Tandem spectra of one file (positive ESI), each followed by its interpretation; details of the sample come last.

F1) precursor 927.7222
mz 55.052 abund 27 | mz 57.031 abund 12 | mz 57.069 abund 61 (C4H9+) | mz 67.053 abund 40 (C5H7+) | mz 69.068 abund 20 | mz 71.085 abund 42 (C5H11+) | mz 79.055 abund 9 (C6H7+) | mz 81.069 abund 51 | mz 83.084 abund 13 (C6H11+) | mz 85.099 abund 47
mz 93.071 abund 15 (C7H9+) | mz 95.085 abund 37 (C7H11+) | mz 97.063 abund 11 | mz 97.099 abund 10 (C7H13+) | mz 109.099 abund 34 | mz 123.076 abund 10 | mz 124.083 abund 13 | mz 129.069 abund 9 (C10H9+) | mz 305.211 abund 9 | mz 322.241 abund 13
mz 335.218 abund 100 | mz 336.223 abund 25 | mz 615.499 abund 14 | mz 629.463 abund 14 | mz 630.479 abund 12 | mz 671.481 abund 29 (C39H68NaO7+) | mz 672.474 abund 19 | mz 927.736 abund 13
Best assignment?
Ion formula probably C55H100NaO9+. Retention 208 s.

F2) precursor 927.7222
mz 55.053 abund 33 (C4H7+) | mz 57.068 abund 41 (C4H9+) | mz 67.053 abund 27 (C5H7+) | mz 69.068 abund 39 | mz 71.086 abund 61 (C5H11+) | mz 79.054 abund 11 (C6H7+) | mz 81.034 abund 10 (C5H5O+) | mz 81.069 abund 38 (C6H9+) | mz 83.084 abund 37 (C6H11+) | mz 85.107 abund 18
mz 91.051 abund 13 | mz 93.067 abund 33 | mz 95.085 abund 32 (C7H11+) | mz 96.055 abund 10 | mz 97.103 abund 10 | mz 105.068 abund 15 | mz 109.100 abund 25 | mz 111.044 abund 15 (C6H7O2+) | mz 157.104 abund 11 | mz 305.202 abund 9
mz 321.237 abund 9 (C18H34NaO3+) | mz 335.216 abund 100 (C18H32NaO4+) | mz 336.217 abund 33 | mz 539.426 abund 9 | mz 629.450 abund 21 | mz 629.486 abund 15 | mz 630.474 abund 11 | mz 671.475 abund 28
What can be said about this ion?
Ion formula probably C55H100NaO9+. Retention 208 s.

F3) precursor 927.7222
mz 55.054 abund 37 (C4H7+) | mz 57.069 abund 57 (C4H9+) | mz 67.053 abund 30 | mz 69.069 abund 38 (C5H9+) | mz 71.086 abund 47 (C5H11+) | mz 79.054 abund 10 (C6H7+) | mz 81.070 abund 31 (C6H9+) | mz 83.085 abund 22 (C6H11+) | mz 85.100 abund 12 (C6H13+) | mz 91.049 abund 12
mz 93.066 abund 20 | mz 95.085 abund 28 (C7H11+) | mz 96.089 abund 9 | mz 97.101 abund 18 (C7H13+) | mz 109.100 abund 10 | mz 161.130 abund 17 | mz 305.199 abund 11 | mz 321.232 abund 9 | mz 335.217 abund 100 (C18H32NaO4+) | mz 336.218 abund 27
mz 337.221 abund 9 | mz 375.242 abund 14 | mz 629.473 abund 21 | mz 671.492 abund 26 | mz 672.481 abund 22 | mz 672.517 abund 10 | mz 673.474 abund 12 | mz 927.724 abund 9 (precursor)
What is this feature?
Ion formula probably C55H100NaO9+. Retention 209 s.

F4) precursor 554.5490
mz 55.052 abund 7 (C4H7+) | mz 57.069 abund 100 (C4H9+) | mz 58.070 abund 7 | mz 67.055 abund 5 (C5H7+) | mz 69.069 abund 7 (C5H9+) | mz 70.064 abund 41 | mz 71.085 abund 18 (C5H11+) | mz 84.080 abund 6 | mz 85.100 abund 11 (C6H13+) | mz 88.075 abund 38
mz 95.086 abund 7 (C7H11+) | mz 102.091 abund 9 | mz 106.086 abund 8
What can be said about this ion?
Ion formula probably C35H72NO3+. Retention 209 s.

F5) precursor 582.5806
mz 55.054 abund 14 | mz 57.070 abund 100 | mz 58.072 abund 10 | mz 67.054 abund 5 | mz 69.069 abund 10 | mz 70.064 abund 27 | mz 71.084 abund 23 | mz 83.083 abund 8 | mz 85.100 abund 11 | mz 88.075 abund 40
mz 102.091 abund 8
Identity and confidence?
Ranked ion formulas (unconfirmed): C37H76NO3+, score 0.79. If right, neutral C37H75NO3, [M+H]+. Under C37H76NO3+: fragments: 102.091 C5H12NO+, 88.075 C4H10NO+, 85.100 C6H13+, 71.084 C5H11+, 70.064 C4H8N+, 69.069 C5H9+, 67.054 C5H7+, 57.070 C4H9+, 55.054 C4H7+. Retention 210 s.

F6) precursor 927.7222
mz 55.053 abund 42 (C4H7+) | mz 57.070 abund 27 (C4H9+) | mz 67.054 abund 30 (C5H7+) | mz 69.068 abund 59 (C5H9+) | mz 71.085 abund 62 (C5H11+) | mz 81.068 abund 14 | mz 83.083 abund 9 | mz 85.099 abund 29 | mz 95.085 abund 49 (C7H11+) | mz 97.064 abund 15
mz 109.054 abund 9 | mz 109.100 abund 13 | mz 111.074 abund 8 | mz 121.100 abund 14 (C9H13+) | mz 125.131 abund 9 (C9H17+) | mz 305.209 abund 7 | mz 322.241 abund 13 | mz 335.214 abund 100 | mz 336.217 abund 55 | mz 337.225 abund 9
mz 615.490 abund 8 | mz 629.467 abund 19 (C37H66NaO6+) | mz 630.468 abund 18 | mz 671.486 abund 21 (C39H68NaO7+) | mz 672.483 abund 12 | mz 672.515 abund 9 | mz 673.465 abund 11 (C38H66NaO8+) | mz 927.718 abund 12 (precursor)
Annotation?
Ion formula probably C55H100NaO9+. Retention 210 s.

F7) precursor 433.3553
mz 57.070 abund 16 (C4H9+) | mz 79.056 abund 7 (C6H7+) | mz 89.037 abund 9 (C7H5+) | mz 104.046 abund 10 | mz 105.054 abund 8 | mz 106.064 abund 34 (C7H8N+) | mz 116.049 abund 12 (C8H6N+) | mz 117.055 abund 9 | mz 128.048 abund 21 (C9H6N+) | mz 132.072 abund 9
mz 143.057 abund 26 | mz 167.090 abund 7 | mz 177.064 abund 13 | mz 178.073 abund 10 | mz 180.077 abund 20 | mz 181.081 abund 9 | mz 191.071 abund 8 | mz 193.083 abund 11 | mz 194.096 abund 14 (C14H12N+) | mz 204.079 abund 57 (C15H10N+)
mz 205.086 abund 21 | mz 206.095 abund 34 (C15H12N+) | mz 207.092 abund 25 (C14H11N2+) | mz 208.098 abund 100 | mz 209.106 abund 20 (C14H13N2+) | mz 220.097 abund 22 | mz 221.105 abund 77 (C15H13N2+) | mz 222.110 abund 31
Best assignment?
Likely formula C30H44N2 ([M+H]+, ion C30H45N2+). Retention 210 s.

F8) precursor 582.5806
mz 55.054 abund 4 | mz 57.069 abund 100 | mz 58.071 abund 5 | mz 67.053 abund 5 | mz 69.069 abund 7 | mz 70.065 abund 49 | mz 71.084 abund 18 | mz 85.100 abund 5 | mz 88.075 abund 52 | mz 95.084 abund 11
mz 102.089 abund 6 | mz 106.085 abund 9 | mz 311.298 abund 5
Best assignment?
Ranked ion formulas (unconfirmed): C37H76NO3+, score 0.81. If right, neutral C37H75NO3, [M+H]+. Under C37H76NO3+: peaks explained: 106.085 C4H12NO2+, 95.084 C7H11+, 88.075 C4H10NO+, 85.100 C6H13+, 71.084 C5H11+, 70.065 C4H8N+, 69.069 C5H9+, 67.053 C5H7+, 57.069 C4H9+, 55.054 C4H7+. Retention 210 s.

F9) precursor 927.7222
mz 55.054 abund 25 (C4H7+) | mz 57.072 abund 9 | mz 67.054 abund 40 (C5H7+) | mz 69.071 abund 12 (C5H9+) | mz 71.084 abund 18 (C5H11+) | mz 79.053 abund 8 | mz 81.069 abund 33 (C6H9+) | mz 83.085 abund 22 (C6H11+) | mz 85.102 abund 28 (C6H13+) | mz 91.055 abund 11 (C7H7+)
mz 93.069 abund 15 | mz 95.084 abund 38 | mz 97.099 abund 24 | mz 109.105 abund 11 | mz 117.067 abund 13 | mz 121.097 abund 17 | mz 137.131 abund 12 | mz 147.112 abund 8 | mz 190.158 abund 8 | mz 305.205 abund 11 (C17H30NaO3+)
mz 321.232 abund 16 | mz 335.216 abund 100 (C18H32NaO4+) | mz 336.217 abund 32 | mz 390.174 abund 9 | mz 629.464 abund 19 | mz 630.461 abund 10 | mz 671.477 abund 24 (C39H68NaO7+) | mz 672.495 abund 13
Best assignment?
Ion formula probably C55H100NaO9+. Retention 211 s.

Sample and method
Organism or sample type: Antarctic bacteria
MS platform: Agilent QTOF
Medium: IMA
Treatment: lipopolysaccharide (LPS)
Title: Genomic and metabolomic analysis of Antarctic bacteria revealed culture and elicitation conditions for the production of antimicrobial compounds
